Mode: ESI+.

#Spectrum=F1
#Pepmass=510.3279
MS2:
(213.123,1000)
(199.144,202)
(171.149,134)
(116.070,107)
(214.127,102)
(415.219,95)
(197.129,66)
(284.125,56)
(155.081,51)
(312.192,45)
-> Likely CC(C)C(N)C(=O)NC(C(=O)NC(C(=O)N1CCCC1C(=O)N1CCCC1C(=O)O)C(C)C)C(C)C or a close isomer (C25H43N5O6, [M+H]+). Likely class: Polypeptides. (p = 0.77). It comes off at 4.1 min.
Peak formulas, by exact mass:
  m/z 116.070 C5H10NO2+
  m/z 155.081 C7H11N2O2+
  m/z 171.149 C9H19N2O+
  m/z 197.129 C10H17N2O2+
  m/z 199.144 C10H19N2O2+
  m/z 213.123 C10H17N2O3+
  m/z 284.125 C12H18N3O5+
  m/z 312.192 C15H26N3O4+
Chance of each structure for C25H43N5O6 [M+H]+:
  CC(C)C(N)C(=O)NC(C(=O)NC(C(=O)N1CCCC1C(=O)N1CCCC1C(=O)O)C(C)C)C(C)C: 0.77
  something else: 0.23

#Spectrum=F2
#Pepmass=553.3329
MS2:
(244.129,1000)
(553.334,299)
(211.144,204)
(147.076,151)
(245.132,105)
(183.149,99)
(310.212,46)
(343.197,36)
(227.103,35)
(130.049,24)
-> [M+H]+ of C26H44N6O7; a weak lead is CC(C)CC(N)C(=O)N1CCCC1C(=O)NC(C(=O)N1CCCC1C(=O)NC(CCC(N)=O)C(=O)O)C(C)C or something close to it. (p = 0.54). It comes off at 4.3 min.
Peak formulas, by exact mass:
  m/z 147.076 C5H11N2O3+
  m/z 183.149 C10H19N2O+
  m/z 211.144 C11H19N2O2+
  m/z 553.334 C26H45N6O7+ (precursor)
Chance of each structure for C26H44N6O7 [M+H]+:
  CC(C)CC(N)C(=O)N1CCCC1C(=O)NC(C(=O)N1CCCC1C(=O)NC(CCC(N)=O)C(=O)O)C(C)C: 0.54
  CCC(C)C(N)C(=O)N1CCCC1C(=O)NC(C(=O)N1CCCC1C(=O)NC(CCC(N)=O)C(=O)O)C(C)C (in silico): 0.07
  something else: 0.39

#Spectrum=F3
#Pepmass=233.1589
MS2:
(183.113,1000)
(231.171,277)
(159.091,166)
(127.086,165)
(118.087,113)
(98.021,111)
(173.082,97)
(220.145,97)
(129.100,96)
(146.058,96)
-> Low-mass fragments fit 118.087 C5H12NO2+. No confident formula. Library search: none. It comes off at 4.4 min.

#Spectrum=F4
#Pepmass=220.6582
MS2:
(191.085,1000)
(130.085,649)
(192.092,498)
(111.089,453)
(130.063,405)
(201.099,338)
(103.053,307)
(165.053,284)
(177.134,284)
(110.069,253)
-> No confident formula. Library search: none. It comes off at 4.4 min.

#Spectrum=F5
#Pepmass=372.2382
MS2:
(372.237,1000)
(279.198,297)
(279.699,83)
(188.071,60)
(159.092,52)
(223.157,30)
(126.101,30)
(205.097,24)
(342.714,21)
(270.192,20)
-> No confident formula. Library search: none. It comes off at 4.5 min.

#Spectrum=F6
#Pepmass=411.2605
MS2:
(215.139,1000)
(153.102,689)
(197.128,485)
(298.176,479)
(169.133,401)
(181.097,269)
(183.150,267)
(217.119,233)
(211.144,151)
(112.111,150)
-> Best ion formula, uncertain: C20H35N4O5+. (p = 0.77). It comes off at 4.5 min.
Peak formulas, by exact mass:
  m/z 112.111 C7H14N+
  m/z 153.102 C8H13N2O+
  m/z 169.133 C9H17N2O+
  m/z 181.097 C9H13N2O2+
  m/z 183.150 C10H19N2O+
  m/z 197.128 C10H17N2O2+
  m/z 215.139 C10H19N2O3+

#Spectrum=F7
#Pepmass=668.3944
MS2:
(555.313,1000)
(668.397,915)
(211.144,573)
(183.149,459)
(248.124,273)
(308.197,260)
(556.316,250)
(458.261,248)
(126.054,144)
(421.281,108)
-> [M+H]+ of C31H53N7O9; a weak lead is CCC(C)C(N)C(=O)N1CCCC1C(=O)N1CCCC1C(=O)NC(CC(C)C)C(=O)NC(C(=O)NC(CCC(N)=O)C(=O)O)C(C)O or something close to it. Likely class: Polypeptides. (p = 0.52). It comes off at 4.5 min.
Peak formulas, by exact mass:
  m/z 126.054 C6H8NO2+
  m/z 183.149 C10H19N2O+
  m/z 211.144 C11H19N2O2+
  m/z 668.397 C31H54N7O9+ (precursor)
Chance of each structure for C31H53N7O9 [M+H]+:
  CCC(C)C(N)C(=O)N1CCCC1C(=O)N1CCCC1C(=O)NC(CC(C)C)C(=O)NC(C(=O)NC(CCC(N)=O)C(=O)O)C(C)O: 0.37
  CCC(C)C(N)C(=O)N1CCCC1C(=O)N1CCCC1C(=O)NC(C(=O)NC(C(=O)NC(CCC(N)=O)C(=O)O)C(C)O)C(C)CC (in silico): 0.03
  something else: 0.60

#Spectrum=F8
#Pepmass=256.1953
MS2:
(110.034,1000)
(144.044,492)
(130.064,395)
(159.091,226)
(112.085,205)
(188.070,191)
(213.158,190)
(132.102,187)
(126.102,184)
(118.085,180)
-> Low-mass fragments fit 118.085 C5H12NO2+. No confident formula. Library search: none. It comes off at 4.5 min.

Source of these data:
Species: Photorhabdus or Xenorhabdus
Mass spectrometer: impact
Preparation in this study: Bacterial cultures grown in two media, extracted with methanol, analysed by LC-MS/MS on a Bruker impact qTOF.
Extract: methanol
Material: bacterial culture extract
Method: Bruker impact qTOF LC-MS/MS
Project: PhotoXeno Thai screen
